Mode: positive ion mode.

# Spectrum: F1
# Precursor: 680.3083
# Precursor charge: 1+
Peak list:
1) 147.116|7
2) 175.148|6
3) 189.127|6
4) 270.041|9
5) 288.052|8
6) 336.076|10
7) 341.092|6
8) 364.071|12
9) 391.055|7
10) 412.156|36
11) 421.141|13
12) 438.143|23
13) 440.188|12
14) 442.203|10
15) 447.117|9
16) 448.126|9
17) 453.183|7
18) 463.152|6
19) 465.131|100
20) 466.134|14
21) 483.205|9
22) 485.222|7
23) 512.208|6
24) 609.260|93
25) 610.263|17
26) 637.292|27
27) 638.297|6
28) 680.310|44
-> Fragments with one fitting formula: 147.116 C11H15+. Retention time: 9.2 min.

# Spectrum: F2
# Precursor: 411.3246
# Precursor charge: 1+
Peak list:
1) 57.070|10 [C4H9+]
2) 69.070|48 [C5H9+]
3) 81.070|10 [C6H9+]
4) 83.085|17 [C6H11+]
5) 95.085|12 [C7H11+]
6) 107.085|13 [C8H11+]
7) 109.101|9 [C8H13+]
8) 119.085|8 [C9H11+]
9) 121.101|8
10) 135.080|9 [C9H11O+]
11) 135.117|10 [C10H15+]
12) 143.085|9 [C11H11+]
13) 145.101|8 [C11H13+]
14) 147.116|11 [C11H15+]
15) 149.132|8 [C11H17+]
16) 170.117|14
17) 175.111|9 [C12H15O+]
18) 182.117|55
19) 213.163|13 [C16H21+]
20) 214.107|79
21) 217.194|9 [C16H25+]
22) 225.163|9 [C17H21+]
23) 231.174|8 [C16H23O+]
24) 269.189|8 [C19H25O+]
25) 384.289|10
26) 393.314|11 [C28H41O+]
27) 394.273|26
28) 411.325|100 [C28H43O2+ (precursor)]
-> The ion is C28H43O2+. Likely class: Steroids and steroid derivatives. This scan alone may not settle the call. Estimated probability 0.98. Retention time: 9.2 min.
Candidates for C28H44O3 [M+H-H2O]+, with the chance of each: Ergosterol peroxide, CC(C)C(C)C=CC(C)C1CCC2C1(C)CCC1C23C=CC2(CC(O)CCC12C)OO3 (0.08); CC(C)C(C)C=CC(C)C1CCC2C(=CC3OOCC4=C3CC(O)CC4)CCCC21C (0.04); none of these (0.88)

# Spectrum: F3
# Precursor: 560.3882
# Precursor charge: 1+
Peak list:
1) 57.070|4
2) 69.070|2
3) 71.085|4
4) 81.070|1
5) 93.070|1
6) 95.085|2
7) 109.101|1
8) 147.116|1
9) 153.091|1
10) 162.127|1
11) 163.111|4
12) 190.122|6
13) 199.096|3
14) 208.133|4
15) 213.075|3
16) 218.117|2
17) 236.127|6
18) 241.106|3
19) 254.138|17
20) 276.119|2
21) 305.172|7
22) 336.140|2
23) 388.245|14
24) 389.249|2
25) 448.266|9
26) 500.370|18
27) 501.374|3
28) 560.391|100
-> Fragments with one fitting formula: 163.111 C11H15O+, 147.116 C11H15+, 109.101 C8H13+, 95.085 C7H11+, 93.070 C7H9+, 81.070 C6H9+, 71.085 C5H11+, 69.070 C5H9+, 57.070 C4H9+. Retention time: 9.2 min.

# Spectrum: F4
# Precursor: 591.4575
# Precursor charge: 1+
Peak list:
1) 62.060|3
2) 67.054|4 [C5H7+]
3) 69.070|3 [C5H9+]
4) 71.085|2 [C5H11+]
5) 81.070|4 [C6H9+]
6) 83.085|2 [C6H11+]
7) 93.070|3 [C7H9+]
8) 95.085|4 [C7H11+]
9) 97.101|2 [C7H13+]
10) 107.085|2 [C8H11+]
11) 109.101|2 [C8H13+]
12) 119.085|1 [C9H11+]
13) 121.101|2
14) 133.101|1
15) 135.117|2 [C10H15+]
16) 151.112|3 [C10H15O+]
17) 277.216|10 [C18H29O2+]
18) 278.219|5
19) 279.231|2 [C18H31O2+]
20) 295.227|2 [C18H31O3+]
21) 308.294|9
22) 309.299|2
23) 313.177|2
24) 317.208|4 [C18H30NaO3+]
25) 326.304|2
26) 335.218|32 [C18H32NaO4+]
27) 336.222|3
28) 591.459|100 [C34H64NaO6+ (precursor)]
-> Tentative composition C34H64NaO6+. Estimated probability 0.58. Retention time: 9.2 min.

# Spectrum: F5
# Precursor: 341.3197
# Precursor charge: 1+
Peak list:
1) 55.054|38 [C4H7+]
2) 57.070|81 [C4H9+]
3) 58.073|34
4) 69.070|99 [C5H9+]
5) 70.073|49
6) 71.085|53 [C5H11+]
7) 81.070|74 [C6H9+]
8) 82.073|33
9) 83.085|98 [C6H11+]
10) 84.089|65
11) 95.085|80 [C7H11+]
12) 96.089|41
13) 97.101|82 [C7H13+]
14) 98.104|69
15) 107.085|30 [C8H11+]
16) 109.101|52 [C8H13+]
17) 110.104|33
18) 111.117|36 [C8H15+]
19) 112.120|35
20) 121.101|38
21) 123.117|35 [C9H15+]
22) 135.117|40 [C10H15+]
23) 136.120|36
24) 149.132|30 [C11H17+]
25) 150.136|30
26) 305.311|69
27) 323.321|100
28) 341.318|31 [C25H41+ (precursor)]
-> The ion is C25H41+. This scan alone may not settle the call. Estimated probability 0.95. Retention time: 9.2 min.

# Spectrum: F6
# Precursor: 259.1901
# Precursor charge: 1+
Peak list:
1) 55.054|7 [C4H7+]
2) 57.070|21 [C4H9+]
3) 71.085|26 [C5H11+]
4) 83.049|6 [C5H7O+]
5) 101.060|59 [C5H9O2+]
6) 111.044|48 [C6H7O2+]
7) 129.054|78 [C6H9O3+]
8) 147.065|100 [C6H11O4+]
-> Likely Mono(2-ethylhexyl) adipate, CCCCC(CC)COC(=O)CCCCC(=O)O or a close isomer (C14H26O4, [M+H]+). Likely class: Fatty Acyls. Estimated probability 0.83. Retention time: 9.3 min.
Candidates for C14H26O4 [M+H]+, with the chance of each: Mono(2-ethylhexyl) adipate, CCCCC(CC)COC(=O)CCCCC(=O)O (0.40); Diisobutyl adipate, CC(C)COC(=O)CCCCC(=O)OCC(C)C (0.04); none of these (0.56)

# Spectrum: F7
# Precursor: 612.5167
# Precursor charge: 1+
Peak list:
1) 67.054|26 [C5H7+]
2) 69.070|16 [C5H9+]
3) 71.085|12 [C5H11+]
4) 81.070|26 [C6H9+]
5) 83.085|14 [C6H11+]
6) 93.070|17 [C7H9+]
7) 95.085|28 [C7H11+]
8) 97.101|15 [C7H13+]
9) 99.080|13 [C6H11O+]
10) 107.085|13 [C8H11+]
11) 109.101|32 [C8H13+]
12) 121.101|20
13) 135.117|14 [C10H15+]
14) 137.096|12 [C9H13O+]
15) 149.132|11 [C11H17+]
16) 161.132|13 [C12H17+]
17) 173.117|27 [C9H17O3+]
18) 189.112|12 [C9H17O4+]
19) 249.221|10 [C17H29O+]
20) 265.252|16 [C18H33O+]
21) 277.216|100 [C18H29O2+]
22) 278.219|13
23) 295.226|66 [C18H31O3+]
24) 317.208|39
25) 318.211|31
26) 319.223|15
27) 333.203|14
28) 335.218|13
-> C36H70NO6+; most likely C36H66O6 as [M+NH4]+. No structure assigned. Estimated probability 0.85. Retention time: 9.3 min.

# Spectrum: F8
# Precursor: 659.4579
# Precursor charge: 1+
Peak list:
1) 57.070|11 [C4H9+]
2) 187.075|10 [C12H11O2+]
3) 189.091|10 [C12H13O2+]
4) 215.070|11 [C13H11O3+]
5) 217.085|13 [C13H13O3+]
6) 219.065|30 [C12H11O4+]
7) 223.144|16 [C12H19N2O2+]
8) 233.080|30 [C13H13O4+]
9) 235.096|16 [C13H15O4+]
10) 243.065|9 [C14H11O4+]
11) 261.075|25 [C14H13O5+]
12) 263.091|32 [C14H15O5+]
13) 269.149|25 [C13H21N2O4+]
14) 275.127|15 [C16H19O4+]
15) 279.086|24 [C14H15O6+]
16) 307.080|29 [C15H15O7+]
17) 317.137|20 [C18H21O5+]
18) 317.208|10 [C18H30NaO3+]
19) 325.091|28
20) 335.149|16 [C18H23O6+]
21) 353.206|14 [C18H29N2O5+]
22) 381.154|23
23) 381.274|9 [C21H37N2O4+]
24) 391.210|10 [C22H31O6+]
25) 437.215|18
26) 465.335|9
27) 599.438|33 [C34H60N2NaO5+]
28) 659.457|100 [C36H64N2NaO7+ (precursor)]
-> Tentative composition C36H64N2NaO7+. The call may need more than this one scan. Estimated probability 0.58. Retention time: 9.3 min.

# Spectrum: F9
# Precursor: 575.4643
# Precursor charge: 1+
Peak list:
1) 55.054|18 [C4H7+]
2) 57.070|43 [C4H9+]
3) 67.054|76 [C5H7+]
4) 69.070|38 [C5H9+]
5) 71.085|38 [C5H11+]
6) 79.054|20 [C6H7+]
7) 81.070|100 [C6H9+]
8) 83.085|38 [C6H11+]
9) 85.101|25 [C6H13+]
10) 91.054|14 [C7H7+]
11) 93.070|32 [C7H9+]
12) 95.085|90 [C7H11+]
13) 97.101|27 [C7H13+]
14) 105.070|18 [C8H9+]
15) 107.085|25 [C8H11+]
16) 109.101|56 [C8H13+]
17) 119.085|19 [C9H11+]
18) 121.101|24
19) 123.117|27 [C9H15+]
20) 125.096|13 [C8H13O+]
21) 133.101|20
22) 135.117|20 [C10H15+]
23) 147.117|15 [C11H15+]
24) 149.132|14 [C11H17+]
25) 161.132|17 [C12H17+]
26) 263.235|16
27) 277.216|44 [C18H29O2+]
28) 295.225|14
-> Tentative composition C36H63O5+. Retention time: 9.2 min.

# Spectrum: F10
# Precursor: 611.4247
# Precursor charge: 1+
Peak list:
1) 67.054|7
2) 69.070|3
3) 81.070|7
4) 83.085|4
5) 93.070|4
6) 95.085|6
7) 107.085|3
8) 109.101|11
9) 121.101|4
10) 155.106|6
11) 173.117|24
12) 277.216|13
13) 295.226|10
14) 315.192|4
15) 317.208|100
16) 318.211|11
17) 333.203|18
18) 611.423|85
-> Fragments with one fitting formula: 173.117 C9H17O3+, 155.106 C9H15O2+, 109.101 C8H13+, 95.085 C7H11+, 81.070 C6H9+, 67.054 C5H7+. Retention time: 9.2 min.

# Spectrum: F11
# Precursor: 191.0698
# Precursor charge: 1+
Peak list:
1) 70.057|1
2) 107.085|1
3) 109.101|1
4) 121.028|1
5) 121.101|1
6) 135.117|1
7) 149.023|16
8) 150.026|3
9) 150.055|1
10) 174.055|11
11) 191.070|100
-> Likely calcium adduct ion: CaC5H15N2O3+. This scan alone may not settle the call. Estimated probability 0.73. Retention time: 9.3 min.

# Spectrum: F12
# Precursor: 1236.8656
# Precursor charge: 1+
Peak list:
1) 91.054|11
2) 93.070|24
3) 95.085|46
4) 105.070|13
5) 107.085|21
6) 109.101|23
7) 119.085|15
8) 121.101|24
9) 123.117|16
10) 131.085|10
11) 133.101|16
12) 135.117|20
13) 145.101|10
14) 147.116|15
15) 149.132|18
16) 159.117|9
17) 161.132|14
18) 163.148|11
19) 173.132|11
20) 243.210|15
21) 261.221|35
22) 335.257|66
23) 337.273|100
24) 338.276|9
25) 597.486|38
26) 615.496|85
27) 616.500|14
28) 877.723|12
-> Fragments with one fitting formula: 173.132 C13H17+, 163.148 C12H19+, 161.132 C12H17+, 159.117 C12H15+, 149.132 C11H17+, 147.116 C11H15+, 145.101 C11H13+, 135.117 C10H15+, 131.085 C10H11+, 123.117 C9H15+, 119.085 C9H11+, 109.101 C8H13+, 107.085 C8H11+, 105.070 C8H9+, 95.085 C7H11+, 93.070 C7H9+, 91.054 C7H7+. Retention time: 9.2 min.

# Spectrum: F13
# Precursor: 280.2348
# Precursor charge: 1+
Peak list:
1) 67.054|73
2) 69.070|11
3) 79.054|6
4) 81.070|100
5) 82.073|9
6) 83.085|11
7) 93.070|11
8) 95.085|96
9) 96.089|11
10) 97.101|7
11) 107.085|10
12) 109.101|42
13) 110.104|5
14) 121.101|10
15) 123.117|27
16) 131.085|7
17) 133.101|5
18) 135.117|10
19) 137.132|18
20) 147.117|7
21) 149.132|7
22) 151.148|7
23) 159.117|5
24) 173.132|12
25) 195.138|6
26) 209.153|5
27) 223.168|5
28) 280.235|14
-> Tentative composition C18H31O2+. Likely class: Fatty Acyls. The selected precursor is its M+1 isotope peak. Estimated probability 0.89. Retention time: 9.2 min.

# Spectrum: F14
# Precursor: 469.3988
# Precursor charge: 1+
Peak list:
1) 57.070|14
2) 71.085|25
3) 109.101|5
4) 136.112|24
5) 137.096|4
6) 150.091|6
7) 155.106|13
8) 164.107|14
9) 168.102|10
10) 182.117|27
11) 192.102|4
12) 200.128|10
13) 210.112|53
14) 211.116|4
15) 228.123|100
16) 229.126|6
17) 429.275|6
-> Formula candidates: C27H53N2O4+, score 0.73. Assuming C27H53N2O4+: fragments: 228.123 C11H18NO4+, 210.112 C11H16NO3+, 200.128 C10H18NO3+, 192.102 C11H14NO2+, 182.117 C10H16NO2+, 168.102 C9H14NO2+, 164.107 C10H14NO+, 155.106 C9H15O2+, 150.091 C9H12NO+, 137.096 C9H13O+, 136.112 C9H14N+, 109.101 C8H13+, 71.085 C5H11+, 57.070 C4H9+. Retention time: 9.2 min.

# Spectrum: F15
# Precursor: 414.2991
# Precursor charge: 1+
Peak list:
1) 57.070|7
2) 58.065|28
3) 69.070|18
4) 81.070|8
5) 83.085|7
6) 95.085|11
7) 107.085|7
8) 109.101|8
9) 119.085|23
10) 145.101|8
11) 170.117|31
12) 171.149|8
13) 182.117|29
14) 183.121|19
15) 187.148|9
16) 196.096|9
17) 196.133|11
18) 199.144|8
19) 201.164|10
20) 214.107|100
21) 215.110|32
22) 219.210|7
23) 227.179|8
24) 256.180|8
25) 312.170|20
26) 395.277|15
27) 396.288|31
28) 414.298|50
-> C26H40NO3+; most likely C26H39NO3 as [M+H]+. No structure assigned. Retention time: 9.2 min.

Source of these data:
Sample origin: Alternaria
Acquired on: Q Exactive
Sample: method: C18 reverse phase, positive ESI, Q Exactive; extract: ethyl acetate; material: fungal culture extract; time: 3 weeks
Study: Chemical and Genetic Fungal Diversity
Keywords: LCMS, ALTERNARIA
Repository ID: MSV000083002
